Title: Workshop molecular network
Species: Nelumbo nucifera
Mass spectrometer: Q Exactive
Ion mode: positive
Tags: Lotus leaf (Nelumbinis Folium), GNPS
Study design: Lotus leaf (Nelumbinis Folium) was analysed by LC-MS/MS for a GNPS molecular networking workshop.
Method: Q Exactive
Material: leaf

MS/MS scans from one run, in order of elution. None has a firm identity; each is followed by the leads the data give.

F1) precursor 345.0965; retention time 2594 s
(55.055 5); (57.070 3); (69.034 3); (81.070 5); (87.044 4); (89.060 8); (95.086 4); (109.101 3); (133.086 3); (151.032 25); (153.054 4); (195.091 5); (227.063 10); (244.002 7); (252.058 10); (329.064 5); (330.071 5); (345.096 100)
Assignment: Small ions: 133.086 C6H13O3+, 109.101 C8H13+, 95.086 C7H11+, 89.060 C4H9O2+, 87.044 C4H7O2+, 81.070 C6H9+, 69.034 C4H5O+, 55.055 C4H7+. Often a marker: 89.060 (polyethylene glycol unit); isomers are possible.

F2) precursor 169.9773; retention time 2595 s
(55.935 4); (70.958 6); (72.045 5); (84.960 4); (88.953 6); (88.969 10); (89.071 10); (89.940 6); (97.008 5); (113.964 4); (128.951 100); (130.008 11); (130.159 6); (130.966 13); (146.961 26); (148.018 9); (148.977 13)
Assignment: Likely inorganic or metal-containing ion.

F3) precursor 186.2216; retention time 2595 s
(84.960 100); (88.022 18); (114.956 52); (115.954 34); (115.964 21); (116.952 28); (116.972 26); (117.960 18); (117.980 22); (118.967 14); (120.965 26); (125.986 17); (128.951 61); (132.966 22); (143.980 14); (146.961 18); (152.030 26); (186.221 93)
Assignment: Likely inorganic or metal-containing ion.

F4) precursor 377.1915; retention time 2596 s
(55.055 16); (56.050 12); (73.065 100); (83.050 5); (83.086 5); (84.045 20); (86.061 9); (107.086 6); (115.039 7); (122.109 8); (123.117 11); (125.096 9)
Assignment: Small ions: 125.096 C8H13O+, 123.117 C9H15+, 115.039 C5H7O3+, 107.086 C8H11+, 86.061 C4H8NO+, 84.045 C4H6NO+, 83.050 C5H7O+, 73.065 C4H9O+. Often a marker: 84.045 (glutamate or glutamine fragment); isomers are possible. Tentative formulas, best first: C16H29N2O8+, score 0.43.

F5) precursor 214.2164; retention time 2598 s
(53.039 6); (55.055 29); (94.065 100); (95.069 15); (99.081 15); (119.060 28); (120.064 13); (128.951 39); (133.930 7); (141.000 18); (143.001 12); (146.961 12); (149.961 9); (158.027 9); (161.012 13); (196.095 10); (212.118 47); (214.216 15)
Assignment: Best ion formula, uncertain: C13H28NO+.

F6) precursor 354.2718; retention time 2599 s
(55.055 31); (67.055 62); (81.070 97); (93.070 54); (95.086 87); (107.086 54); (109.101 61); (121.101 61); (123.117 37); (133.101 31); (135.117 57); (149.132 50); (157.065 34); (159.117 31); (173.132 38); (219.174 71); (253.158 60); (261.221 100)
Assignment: Small ions: 149.132 C11H17+, 135.117 C10H15+, 133.101 C10H13+, 123.117 C9H15+, 121.101 C9H13+, 109.101 C8H13+, 107.086 C8H11+, 95.086 C7H11+, 93.070 C7H9+, 81.070 C6H9+.

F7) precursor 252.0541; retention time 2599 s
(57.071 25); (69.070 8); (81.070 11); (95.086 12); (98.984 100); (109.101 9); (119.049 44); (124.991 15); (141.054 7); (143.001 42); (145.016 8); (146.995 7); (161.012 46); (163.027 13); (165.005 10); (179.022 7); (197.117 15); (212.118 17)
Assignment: Small ions: 95.086 C7H11+, 81.070 C6H9+, 69.070 C5H9+.

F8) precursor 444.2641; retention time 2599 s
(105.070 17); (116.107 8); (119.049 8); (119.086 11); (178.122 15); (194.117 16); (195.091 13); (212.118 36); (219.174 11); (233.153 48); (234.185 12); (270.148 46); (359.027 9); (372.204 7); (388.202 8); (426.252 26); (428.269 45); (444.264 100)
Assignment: Precursor loses C4H8 to 388.202. Tentative formulas, best first: C28H34N3O2+, score 0.84. If right, neutral C28H33N3O2, [M+H]+. Under C28H34N3O2+: assigned ions: 388.202 C24H26N3O2+, 270.148 C17H20NO2+, 234.185 C15H24NO+, 233.153 C15H21O2+, 219.174 C15H23O+, 212.118 C13H14N3+, 194.117 C11H16NO2+, 178.122 C11H16NO+, 119.086 C9H11+, 119.049 C8H7O+, 116.107 C6H14NO+, 105.070 C8H9+.

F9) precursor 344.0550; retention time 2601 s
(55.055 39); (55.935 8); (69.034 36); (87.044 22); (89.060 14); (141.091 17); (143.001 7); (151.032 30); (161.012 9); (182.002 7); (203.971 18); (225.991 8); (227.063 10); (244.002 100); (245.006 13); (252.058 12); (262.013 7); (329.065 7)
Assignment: Small ions: 141.091 C8H13O2+, 89.060 C4H9O2+, 87.044 C4H7O2+, 69.034 C4H5O+.

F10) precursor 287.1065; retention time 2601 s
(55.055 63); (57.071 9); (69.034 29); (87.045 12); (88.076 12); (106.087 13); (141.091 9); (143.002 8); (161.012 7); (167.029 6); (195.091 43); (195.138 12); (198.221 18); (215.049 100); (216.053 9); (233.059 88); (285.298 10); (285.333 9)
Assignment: Small ions: 141.091 C8H13O2+, 106.087 C4H12NO2+, 88.076 C4H10NO+, 87.045 C4H7O2+, 69.034 C4H5O+.

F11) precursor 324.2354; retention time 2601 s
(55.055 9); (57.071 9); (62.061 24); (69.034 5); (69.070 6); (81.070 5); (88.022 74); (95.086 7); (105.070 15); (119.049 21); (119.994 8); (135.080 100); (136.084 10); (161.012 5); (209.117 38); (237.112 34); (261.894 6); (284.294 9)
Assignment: Small ions: 135.080 C9H11O+, 105.070 C8H9+, 95.086 C7H11+, 81.070 C6H9+, 69.070 C5H9+, 69.034 C4H5O+.

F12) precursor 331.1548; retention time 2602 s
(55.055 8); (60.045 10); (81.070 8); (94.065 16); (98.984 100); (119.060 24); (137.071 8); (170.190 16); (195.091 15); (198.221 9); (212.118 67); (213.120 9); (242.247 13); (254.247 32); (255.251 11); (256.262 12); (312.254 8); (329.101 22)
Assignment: Small ions: 137.071 C7H9N2O+, 119.060 C7H7N2+, 94.065 C6H8N+, 81.070 C6H9+.

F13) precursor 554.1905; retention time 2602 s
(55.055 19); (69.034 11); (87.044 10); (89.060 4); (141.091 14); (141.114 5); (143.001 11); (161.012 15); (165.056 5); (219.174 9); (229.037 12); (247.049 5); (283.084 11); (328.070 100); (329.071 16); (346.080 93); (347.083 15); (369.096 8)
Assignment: Small ions: 141.091 C8H13O2+, 87.044 C4H7O2+, 69.034 C4H5O+.

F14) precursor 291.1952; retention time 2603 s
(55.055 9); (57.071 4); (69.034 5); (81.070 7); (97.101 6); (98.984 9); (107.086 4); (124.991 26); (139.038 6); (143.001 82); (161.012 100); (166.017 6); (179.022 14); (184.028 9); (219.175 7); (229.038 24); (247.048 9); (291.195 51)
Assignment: Best ion formula, uncertain: C18H27O3+. Some main peaks are unassigned, so the spectrum may be mixed.

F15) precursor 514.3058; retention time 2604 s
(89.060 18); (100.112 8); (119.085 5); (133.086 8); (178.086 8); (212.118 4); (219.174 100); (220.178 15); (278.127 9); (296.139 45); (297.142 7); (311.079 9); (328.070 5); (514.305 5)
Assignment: Small ions: 133.086 C6H13O3+, 100.112 C6H14N+, 89.060 C4H9O2+. Often a marker: 89.060 (polyethylene glycol unit); isomers are possible.

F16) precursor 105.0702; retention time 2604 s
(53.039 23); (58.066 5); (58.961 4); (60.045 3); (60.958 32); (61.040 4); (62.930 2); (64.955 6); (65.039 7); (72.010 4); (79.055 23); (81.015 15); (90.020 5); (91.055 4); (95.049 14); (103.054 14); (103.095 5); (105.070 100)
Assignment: The ion is C8H9+. Possibly formed in the source.

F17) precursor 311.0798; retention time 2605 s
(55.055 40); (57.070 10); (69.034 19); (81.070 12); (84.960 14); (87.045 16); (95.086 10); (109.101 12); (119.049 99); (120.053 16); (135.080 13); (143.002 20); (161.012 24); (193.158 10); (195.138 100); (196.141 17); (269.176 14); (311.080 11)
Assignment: Small ions: 135.080 C9H11O+, 109.101 C8H13+, 95.086 C7H11+, 87.045 C4H7O2+, 81.070 C6H9+, 57.070 C4H9+.

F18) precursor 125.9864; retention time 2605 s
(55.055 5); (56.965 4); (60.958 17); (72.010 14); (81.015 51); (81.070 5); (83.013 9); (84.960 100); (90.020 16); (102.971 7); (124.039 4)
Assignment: Not annotated.

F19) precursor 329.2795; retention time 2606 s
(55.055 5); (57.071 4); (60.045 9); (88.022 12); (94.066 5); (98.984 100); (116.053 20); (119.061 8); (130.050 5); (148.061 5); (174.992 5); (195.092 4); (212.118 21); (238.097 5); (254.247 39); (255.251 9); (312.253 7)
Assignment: Precursor loses C2H5NO2 to 254.247. Small ions: 119.061 C7H7N2+.

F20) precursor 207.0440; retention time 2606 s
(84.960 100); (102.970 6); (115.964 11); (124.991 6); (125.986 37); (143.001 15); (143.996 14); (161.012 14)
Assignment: Likely inorganic or metal-containing ion.

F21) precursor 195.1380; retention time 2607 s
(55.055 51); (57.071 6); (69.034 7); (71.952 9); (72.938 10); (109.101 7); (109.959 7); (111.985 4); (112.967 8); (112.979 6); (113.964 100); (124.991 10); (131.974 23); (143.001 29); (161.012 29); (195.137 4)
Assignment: Best ion formula, uncertain: C12H19O2+. Some main peaks are unassigned, so the spectrum may be mixed.

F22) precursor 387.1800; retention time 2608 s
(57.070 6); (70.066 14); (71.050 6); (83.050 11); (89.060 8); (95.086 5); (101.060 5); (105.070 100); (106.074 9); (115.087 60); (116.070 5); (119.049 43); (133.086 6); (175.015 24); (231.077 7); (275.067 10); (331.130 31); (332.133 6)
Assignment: Small ions: 133.086 C6H13O3+, 116.070 C5H10NO2+, 115.087 C5H11N2O+, 105.070 C8H9+, 101.060 C5H9O2+, 89.060 C4H9O2+, 83.050 C5H7O+, 71.050 C4H7O+, 70.066 C4H8N+, 57.070 C4H9+.

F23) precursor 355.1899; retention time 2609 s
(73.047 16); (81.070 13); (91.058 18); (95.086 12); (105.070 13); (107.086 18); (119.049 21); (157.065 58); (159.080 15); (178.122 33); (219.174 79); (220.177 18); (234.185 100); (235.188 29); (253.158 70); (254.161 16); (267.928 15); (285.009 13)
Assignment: C22H27O4+; most likely C22H26O4 as [M+H]+. No structure assigned. Likely class: Steroids and steroid derivatives.
Peaks: 81.070 C6H9+; 95.086 C7H11+; 105.070 C8H9+; 107.086 C8H11+; 119.049 C8H7O+; 157.065 C11H9O+ (C11H18O3 lost); 159.080 C11H11O+ (C11H16O3 lost); 219.174 C15H23O+ (C7H4O3 lost); 253.158 C18H21O+ (C4H6O3 lost)
Possible structures for C22H26O4 [M+H]+ (probability): 0.13 CC(=O)Oc1ccc2c(c1)C=CC1C2CCC2(C)C(OC(C)=O)CCC12 (in silico); 0.87 not listed

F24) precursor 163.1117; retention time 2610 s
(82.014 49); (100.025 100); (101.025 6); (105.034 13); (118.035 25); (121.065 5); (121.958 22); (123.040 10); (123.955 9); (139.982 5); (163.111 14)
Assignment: Best ion formula, uncertain: C11H15O+. The call may need more than this one scan. Some main peaks are unassigned, so the spectrum may be mixed.

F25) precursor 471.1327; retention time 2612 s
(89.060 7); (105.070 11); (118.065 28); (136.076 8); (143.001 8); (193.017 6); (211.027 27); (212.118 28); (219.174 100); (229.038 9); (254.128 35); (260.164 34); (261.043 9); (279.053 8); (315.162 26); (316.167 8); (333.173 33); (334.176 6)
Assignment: Small ions: 136.076 C8H10NO+, 118.065 C8H8N+, 105.070 C8H9+, 89.060 C4H9O2+.
